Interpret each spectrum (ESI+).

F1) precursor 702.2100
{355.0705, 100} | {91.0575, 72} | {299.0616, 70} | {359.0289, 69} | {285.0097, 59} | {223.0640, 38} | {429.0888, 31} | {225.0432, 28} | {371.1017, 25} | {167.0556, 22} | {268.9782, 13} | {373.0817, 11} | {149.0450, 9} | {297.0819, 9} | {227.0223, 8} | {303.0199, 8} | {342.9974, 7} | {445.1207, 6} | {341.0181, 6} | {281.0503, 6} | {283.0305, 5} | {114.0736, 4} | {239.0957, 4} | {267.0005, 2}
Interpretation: Reads as siloxane background ion. Retention time: 1223 s.

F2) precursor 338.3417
{338.3417, 100} <C22H44NO+ precursor> | {83.0858, 53} <C6H11+> | {97.1012, 46} <C7H13+> | {95.0856, 36} <C7H11+> | {303.3042, 35} <C22H39+ (H2O + NH3 lost)> | {321.3145, 32} <C22H41O+ (NH3 lost)> | {111.1168, 27} <C8H15+> | {81.0702, 27} <C6H9+> | {109.1014, 24} <C8H13+> | {121.1013, 21} <C9H13+> | {135.1169, 20} <C10H15+> | {107.0857, 18} <C8H11+> | {100.0758, 16} <C5H10NO+> | {149.1330, 15} <C11H17+> | {123.1168, 15} <C9H15+> | {128.1071, 14} <C7H14NO+> | {85.1014, 13} <C6H13+> | {97.0650, 13} <C6H9O+> | {114.0912, 13} <C6H12NO+> | {111.0806, 11} <C7H11O+> | {125.0964, 11} <C8H13O+> | {139.1119, 11} <C9H15O+> | {125.1327, 6} <C9H17+> | {93.0700, 5} <C7H9+> | {163.1478, 5} <C12H19+> | {240.2332, 5} <C15H30NO+ (C7H14 lost)> | {137.1322, 4} <C10H17+> | {142.1231, 4} <C8H16NO+>
Interpretation: Ion C22H44NO+, likely [M+H]+ of C22H43NO; structure open. Likely class: Fatty Acyls. Retention time: 1225 s.

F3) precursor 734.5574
{81.0701, 100} <C6H9+> | {257.2266, 96} <C19H29+> | {280.2637, 73} <C18H34NO+> | {95.0856, 51} <C7H11+> | {274.2531, 47} <C19H32N+> | {554.4939, 46} <C37H64NO2+> | {109.1013, 26} <C8H13+> | {376.3224, 23} <C24H42NO2+> | {131.0857, 21} <C10H11+> | {145.1012, 21} <C11H13+> | {159.1173, 21} <C12H15+> | {536.4841, 18} <C37H62NO+> | {173.1330, 18} <C13H17+> | {275.2368, 17} <C19H31O+> | {105.0700, 16} <C8H9+> | {123.1167, 15} <C9H15+> | {133.1011, 15} <C10H13+> | {394.3332, 14} <C24H44NO3+> | {79.0548, 14} <C6H7+> | {83.0859, 13} <C6H11+> | {93.0701, 12} <C7H9+> | {292.2639, 12} <C19H34NO+> | {97.1013, 11} <C7H13+> | {147.1166, 11} <C11H15+> | {119.0857, 10} <C9H11+> | {107.0854, 10} <C8H11+> | {135.1170, 9} <C10H15+> | {179.1791, 9} <C13H23+>
Interpretation: Probably HexCer 37:4;O3, C43H77NO9, as [M+H-H2O]+. Retention time: 1227 s.

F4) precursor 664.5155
{293.2110, 100} <C18H29O3+> | {337.2739, 38} <C21H37O3+> | {629.4770, 33} <C39H65O6+ (H2O + NH3 lost)> | {367.2490, 21} <C21H35O5+> | {81.0703, 16} <C6H9+> | {95.0857, 13} <C7H11+> | {109.1013, 9} <C8H13+> | {275.1998, 7} <C18H27O2+> | {97.1014, 7} <C7H13+> | {99.0807, 7} <C6H11O+> | {83.0858, 6} <C6H11+> | {107.0857, 4} | {105.0699, 3} | {125.0963, 3} | {121.1014, 3} | {93.0701, 3} | {79.0544, 3} | {135.1172, 3} | {133.1013, 3} | {123.1170, 2} | {91.0543, 2}
Interpretation: Best ion formula, uncertain: C39H70NO7+. Retention time: 1228 s.

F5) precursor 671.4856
{583.3994, 100} <C34H56NaO6+ (C5H12O lost)> | {671.4852, 84} <C39H68NaO7+ precursor> | {335.2199, 32} <C18H32NaO4+> | {653.4756, 19} <C39H66NaO6+ (H2O lost)> | {247.1311, 11} <C13H20NaO3+> | {431.2764, 8} <C24H40NaO5+> | {418.2684, 7} | {531.3622, 7} | {555.3998, 7} | {391.2452, 7} <C21H36NaO5+> | {209.1166, 6} <C12H17O3+> | {317.2090, 6} <C18H30NaO3+> | {337.2749, 6} <C21H37O3+> | {321.1653, 5} | {502.3609, 5} | {637.8806, 5} | {397.8751, 5} | {303.1577, 5} <C16H24NaO4+> | {192.1801, 5} | {303.8853, 4}
Interpretation: Best ion formula, uncertain: C39H68NaO7+. This ion alone may not settle the call. Retention time: 1236 s.

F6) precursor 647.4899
{647.4869, 100} <C39H67O7+ precursor> | {335.2208, 22} <C20H31O4+> | {391.2468, 11} <C23H35O5+> | {612.4725, 3} <C39H64O5+•> | {219.1754, 3} <C15H23O+> | {81.0701, 3} <C6H9+> | {238.1188, 2} | {530.0724, 2} | {206.9090, 2} | {124.1389, 2} | {199.0635, 2} | {182.1247, 2} | {149.9806, 2}
Interpretation: Best ion formula, uncertain: C39H67O7+. This ion alone may not settle the call. Retention time: 1238 s.

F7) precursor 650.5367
{337.2737, 100} <C21H37O3+> | {95.0857, 91} <C7H11+> | {81.0701, 88} <C6H9+> | {335.2586, 80} <C21H35O3+> | {615.4980, 68} <C39H67O5+ (H2O + NH3 lost)> | {261.2209, 51} <C18H29O+> | {93.0700, 45} <C7H9+> | {107.0854, 43} <C8H11+> | {109.1014, 42} <C8H13+> | {121.1013, 34} <C9H13+> | {243.2110, 33} <C18H27+> | {79.0545, 31} <C6H7+> | {135.1171, 30} <C10H15+> | {123.1169, 26} <C9H15+> | {83.0859, 26} <C6H11+> | {597.4861, 25} <C39H65O4+ (2 H2O + NH3 lost)> | {105.0699, 25} <C8H9+> | {161.1329, 24} <C12H17+> | {147.1166, 23} <C11H15+> | {133.1011, 21} <C10H13+> | {119.0859, 20} <C9H11+> | {173.1324, 12} <C13H17+> | {145.1012, 12} <C11H13+> | {149.1328, 11} <C11H17+> | {177.1639, 10} <C13H21+> | {163.1481, 9} <C12H19+> | {263.2367, 9} <C18H31O+> | {131.0856, 9} <C10H11+>
Interpretation: Best ion formula, uncertain: C39H72NO6+. Retention time: 1242 s.

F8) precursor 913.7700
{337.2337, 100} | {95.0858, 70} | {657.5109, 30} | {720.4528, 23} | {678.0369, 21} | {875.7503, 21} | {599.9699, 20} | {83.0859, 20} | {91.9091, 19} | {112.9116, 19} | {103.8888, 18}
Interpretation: Best ion formula, uncertain: C57H102NO7+. The selected precursor is its M+1 isotope peak. Retention time: 1244 s.

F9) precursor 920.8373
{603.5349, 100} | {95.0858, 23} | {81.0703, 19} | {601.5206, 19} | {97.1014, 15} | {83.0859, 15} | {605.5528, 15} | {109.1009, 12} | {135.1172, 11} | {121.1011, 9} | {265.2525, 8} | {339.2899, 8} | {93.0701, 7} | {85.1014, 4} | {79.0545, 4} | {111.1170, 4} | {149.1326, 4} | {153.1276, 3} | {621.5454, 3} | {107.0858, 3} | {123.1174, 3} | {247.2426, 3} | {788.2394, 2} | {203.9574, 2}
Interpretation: Fragments with one fitting formula: 135.1172 C10H15+, 121.1011 C9H13+, 109.1009 C8H13+, 97.1014 C7H13+, 95.0858 C7H11+, 93.0701 C7H9+, 83.0859 C6H11+, 81.0703 C6H9+. Retention time: 1246 s.

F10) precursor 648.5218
{613.4844, 100} <C39H65O5+ (H2O + NH3 lost)> | {337.2740, 98} <C21H37O3+> | {179.1432, 68} <C12H19O+> | {277.2164, 58} <C18H29O2+> | {81.0702, 39} <C6H9+> | {95.0856, 33} <C7H11+> | {351.2529, 28} <C21H35O4+> | {93.0701, 25} <C7H9+> | {107.0858, 23} <C8H11+> | {121.1014, 23} <C9H13+> | {109.1012, 22} <C8H13+> | {135.1171, 22} <C10H15+> | {79.0546, 18} <C6H7+> | {119.0858, 10} <C9H11+> | {151.1123, 9} <C10H15O+> | {149.1330, 9} <C11H17+> | {147.1168, 8} <C11H15+> | {105.0700, 8} <C8H9+> | {133.1007, 7} <C10H13+> | {99.0803, 7} <C6H11O+> | {335.2589, 6} <C21H35O3+> | {123.1166, 6} <C9H15+> | {161.1330, 6} <C12H17+> | {91.0542, 5} <C7H7+> | {591.7721, 5} | {223.8326, 4} | {97.1015, 4} <C7H13+> | {88.0517, 4}
Interpretation: Best ion formula, uncertain: C39H70NO6+. Retention time: 1248 s.

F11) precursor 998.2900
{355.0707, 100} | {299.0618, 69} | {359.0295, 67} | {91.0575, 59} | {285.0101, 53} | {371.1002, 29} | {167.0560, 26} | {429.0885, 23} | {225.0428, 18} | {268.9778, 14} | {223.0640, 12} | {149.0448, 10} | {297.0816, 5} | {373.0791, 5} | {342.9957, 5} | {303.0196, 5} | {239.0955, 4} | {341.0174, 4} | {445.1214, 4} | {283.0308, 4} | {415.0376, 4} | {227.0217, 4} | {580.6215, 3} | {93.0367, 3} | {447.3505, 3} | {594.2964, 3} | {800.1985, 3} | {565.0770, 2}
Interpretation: Reads as siloxane background ion. Retention time: 1251 s.

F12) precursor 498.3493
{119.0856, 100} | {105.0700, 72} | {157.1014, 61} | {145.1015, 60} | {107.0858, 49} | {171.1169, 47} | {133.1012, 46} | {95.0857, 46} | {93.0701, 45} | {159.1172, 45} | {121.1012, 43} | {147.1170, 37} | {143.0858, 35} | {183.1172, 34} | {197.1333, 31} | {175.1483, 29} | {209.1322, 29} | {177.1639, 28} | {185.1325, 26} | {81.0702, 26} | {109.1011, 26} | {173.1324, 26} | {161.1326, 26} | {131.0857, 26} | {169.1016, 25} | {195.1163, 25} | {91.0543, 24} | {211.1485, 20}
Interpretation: Fragments with one fitting formula: 173.1324 C13H17+, 171.1169 C13H15+, 169.1016 C13H13+, 161.1326 C12H17+, 159.1172 C12H15+, 157.1014 C12H13+, 147.1170 C11H15+, 145.1015 C11H13+, 143.0858 C11H11+, 133.1012 C10H13+, 131.0857 C10H11+, 121.1012 C9H13+, 119.0856 C9H11+, 109.1011 C8H13+, 107.0858 C8H11+, 105.0700 C8H9+, 95.0857 C7H11+, 93.0701 C7H9+, 91.0543 C7H7+, 81.0702 C6H9+. Possible markers: 91.0543 (benzyl or tropylium). Retention time: 1256 s.

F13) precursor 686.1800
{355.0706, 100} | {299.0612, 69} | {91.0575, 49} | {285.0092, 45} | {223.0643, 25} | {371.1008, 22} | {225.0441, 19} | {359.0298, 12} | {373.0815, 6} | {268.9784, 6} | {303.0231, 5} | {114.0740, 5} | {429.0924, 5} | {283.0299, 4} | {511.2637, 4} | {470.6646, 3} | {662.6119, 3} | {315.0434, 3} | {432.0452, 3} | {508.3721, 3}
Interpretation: Reads as siloxane background ion. Retention time: 1259 s.

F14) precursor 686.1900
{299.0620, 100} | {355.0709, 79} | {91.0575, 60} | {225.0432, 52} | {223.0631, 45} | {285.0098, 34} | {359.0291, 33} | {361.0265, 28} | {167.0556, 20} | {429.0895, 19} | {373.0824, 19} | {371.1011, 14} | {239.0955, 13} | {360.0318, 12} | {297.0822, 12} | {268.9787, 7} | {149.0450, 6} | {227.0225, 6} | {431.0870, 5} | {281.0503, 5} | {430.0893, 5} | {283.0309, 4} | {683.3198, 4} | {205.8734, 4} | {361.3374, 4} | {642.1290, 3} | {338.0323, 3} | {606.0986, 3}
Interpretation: Reads as siloxane background ion. Retention time: 1263 s.

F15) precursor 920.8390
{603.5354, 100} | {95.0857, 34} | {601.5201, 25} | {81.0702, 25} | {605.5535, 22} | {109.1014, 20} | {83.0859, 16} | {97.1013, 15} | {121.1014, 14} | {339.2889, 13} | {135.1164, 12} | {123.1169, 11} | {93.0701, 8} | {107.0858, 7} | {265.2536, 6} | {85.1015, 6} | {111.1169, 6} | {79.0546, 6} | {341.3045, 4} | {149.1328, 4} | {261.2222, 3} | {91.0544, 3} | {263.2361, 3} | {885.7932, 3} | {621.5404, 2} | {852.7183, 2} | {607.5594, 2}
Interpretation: Fragments with one fitting formula: 135.1164 C10H15+, 123.1169 C9H15+, 121.1014 C9H13+, 111.1169 C8H15+, 109.1014 C8H13+, 107.0858 C8H11+, 97.1013 C7H13+, 95.0857 C7H11+, 93.0701 C7H9+, 85.1015 C6H13+, 83.0859 C6H11+, 81.0702 C6H9+, 79.0546 C6H7+. Retention time: 1267 s.

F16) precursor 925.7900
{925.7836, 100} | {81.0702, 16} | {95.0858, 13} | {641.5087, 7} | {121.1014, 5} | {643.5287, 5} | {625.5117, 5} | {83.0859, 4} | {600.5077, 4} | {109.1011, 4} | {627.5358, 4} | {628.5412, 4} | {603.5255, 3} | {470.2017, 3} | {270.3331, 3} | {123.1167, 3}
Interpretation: Fragments with one fitting formula: 123.1167 C9H15+, 121.1014 C9H13+, 109.1011 C8H13+, 95.0858 C7H11+, 83.0859 C6H11+, 81.0702 C6H9+. Retention time: 1268 s.

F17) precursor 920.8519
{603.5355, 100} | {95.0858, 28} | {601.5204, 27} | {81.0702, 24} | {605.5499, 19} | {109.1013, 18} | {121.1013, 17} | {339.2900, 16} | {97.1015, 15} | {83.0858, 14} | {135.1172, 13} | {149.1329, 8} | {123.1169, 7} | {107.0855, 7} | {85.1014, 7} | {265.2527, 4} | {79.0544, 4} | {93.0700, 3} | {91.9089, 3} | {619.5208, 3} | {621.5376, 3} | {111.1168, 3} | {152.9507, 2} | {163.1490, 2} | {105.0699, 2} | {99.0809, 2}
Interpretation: Fragments with one fitting formula: 149.1329 C11H17+, 135.1172 C10H15+, 123.1169 C9H15+, 121.1013 C9H13+, 109.1013 C8H13+, 107.0855 C8H11+, 97.1015 C7H13+, 95.0858 C7H11+, 85.1014 C6H13+, 83.0858 C6H11+, 81.0702 C6H9+. Retention time: 1271 s.

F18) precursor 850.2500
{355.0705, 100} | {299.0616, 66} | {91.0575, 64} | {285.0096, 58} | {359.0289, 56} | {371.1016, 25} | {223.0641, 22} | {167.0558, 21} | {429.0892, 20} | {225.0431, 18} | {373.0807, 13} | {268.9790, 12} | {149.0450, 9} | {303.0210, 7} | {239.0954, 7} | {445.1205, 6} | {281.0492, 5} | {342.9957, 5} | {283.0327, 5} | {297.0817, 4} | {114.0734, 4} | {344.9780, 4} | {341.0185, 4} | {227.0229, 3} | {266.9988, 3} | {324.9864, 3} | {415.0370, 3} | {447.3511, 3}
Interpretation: Reads as siloxane background ion. Retention time: 1275 s.

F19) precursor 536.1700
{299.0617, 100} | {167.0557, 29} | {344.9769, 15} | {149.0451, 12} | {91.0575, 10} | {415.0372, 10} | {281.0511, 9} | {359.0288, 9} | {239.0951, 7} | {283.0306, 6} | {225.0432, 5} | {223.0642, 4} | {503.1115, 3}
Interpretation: Reads as siloxane background ion. Retention time: 1278 s.

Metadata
Species: Fusarium culmorum
Acquired on: Q-Exactive
Preparation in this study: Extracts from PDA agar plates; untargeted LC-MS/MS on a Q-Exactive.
Sample metadata: treatment: monoculture; medium: PDA agar
Dataset: Fusarium - Serratia Interaction
Tags: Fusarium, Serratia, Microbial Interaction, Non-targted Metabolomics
